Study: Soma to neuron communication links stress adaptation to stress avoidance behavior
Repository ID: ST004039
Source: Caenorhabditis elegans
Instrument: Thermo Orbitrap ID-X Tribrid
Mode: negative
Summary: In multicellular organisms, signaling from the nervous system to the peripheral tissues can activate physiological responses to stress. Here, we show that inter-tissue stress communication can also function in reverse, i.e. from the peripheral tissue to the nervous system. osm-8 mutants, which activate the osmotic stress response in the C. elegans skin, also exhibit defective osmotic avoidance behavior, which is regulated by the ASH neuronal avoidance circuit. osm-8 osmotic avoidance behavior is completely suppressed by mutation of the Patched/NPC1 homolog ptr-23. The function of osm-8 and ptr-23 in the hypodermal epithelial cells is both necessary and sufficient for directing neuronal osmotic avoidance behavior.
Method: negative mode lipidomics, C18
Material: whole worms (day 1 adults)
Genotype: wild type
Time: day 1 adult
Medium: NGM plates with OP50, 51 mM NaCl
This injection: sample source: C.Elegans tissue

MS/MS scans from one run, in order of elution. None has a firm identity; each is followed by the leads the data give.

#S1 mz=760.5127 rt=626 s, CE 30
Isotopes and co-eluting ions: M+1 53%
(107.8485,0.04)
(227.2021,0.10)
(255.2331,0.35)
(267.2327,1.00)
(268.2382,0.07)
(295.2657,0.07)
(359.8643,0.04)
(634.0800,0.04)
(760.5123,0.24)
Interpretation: Composition C40H75NO10P-; not identified further. Likely class: Glycerophospholipids. A better scan would help confirm this. (p = 0.90).
Peak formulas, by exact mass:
  m/z 227.2021 C14H27O2-
  m/z 255.2331 C16H31O2-
  m/z 267.2327 C17H31O2-
  m/z 760.5123 C40H75NO10P- (precursor)

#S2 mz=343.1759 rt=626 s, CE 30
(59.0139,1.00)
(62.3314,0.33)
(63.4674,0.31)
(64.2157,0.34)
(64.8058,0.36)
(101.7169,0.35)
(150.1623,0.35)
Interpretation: Composition C17H27O7-; not identified further. A better scan would help confirm this. Much of the strong signal is not assigned to this ion. The spectrum may be mixed.

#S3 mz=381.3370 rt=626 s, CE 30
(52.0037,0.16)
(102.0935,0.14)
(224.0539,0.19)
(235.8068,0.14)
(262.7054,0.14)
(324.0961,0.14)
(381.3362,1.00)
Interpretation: Best ion formula, uncertain: C24H45O3-. A better scan would help confirm this. The spectrum may be mixed.

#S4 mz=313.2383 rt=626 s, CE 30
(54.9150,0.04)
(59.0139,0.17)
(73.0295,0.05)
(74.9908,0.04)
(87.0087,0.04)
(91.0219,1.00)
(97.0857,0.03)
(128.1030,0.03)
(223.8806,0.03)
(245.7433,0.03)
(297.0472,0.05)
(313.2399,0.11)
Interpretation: Composition C18H33O4-; not identified further. A better scan would help confirm this. Much of the strong signal is not assigned to this ion. The spectrum may be mixed.

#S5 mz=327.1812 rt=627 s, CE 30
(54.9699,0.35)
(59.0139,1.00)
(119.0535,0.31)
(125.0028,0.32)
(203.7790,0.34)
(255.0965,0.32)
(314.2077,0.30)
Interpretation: Best ion formula, uncertain: C17H27O6-. A better scan would help confirm this. The spectrum may be mixed.

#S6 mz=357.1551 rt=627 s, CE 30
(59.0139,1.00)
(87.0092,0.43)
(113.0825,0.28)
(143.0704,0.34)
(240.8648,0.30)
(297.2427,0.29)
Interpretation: Composition C17H25O8-; not identified further. A better scan would help confirm this. (p = 0.95) The spectrum may be mixed.
Peak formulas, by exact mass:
  m/z 59.0139 C2H3O2-
  m/z 87.0092 C3H3O3-
  m/z 143.0704 C7H11O3-

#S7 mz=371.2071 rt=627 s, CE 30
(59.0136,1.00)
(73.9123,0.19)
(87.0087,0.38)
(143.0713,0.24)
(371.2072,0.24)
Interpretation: Best ion formula, uncertain: C19H31O7-. A better scan would help confirm this. (p = 0.89) The spectrum may be mixed.
Peak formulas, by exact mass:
  m/z 59.0136 C2H3O2-
  m/z 87.0087 C3H3O3-
  m/z 143.0713 C7H11O3-
  m/z 371.2072 C19H31O7- (precursor)

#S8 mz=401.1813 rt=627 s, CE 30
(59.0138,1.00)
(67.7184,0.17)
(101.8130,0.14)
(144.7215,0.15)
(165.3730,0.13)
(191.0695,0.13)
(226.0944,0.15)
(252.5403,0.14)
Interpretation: Best ion formula, uncertain: C19H29O9-. A better scan would help confirm this. The spectrum may be mixed.
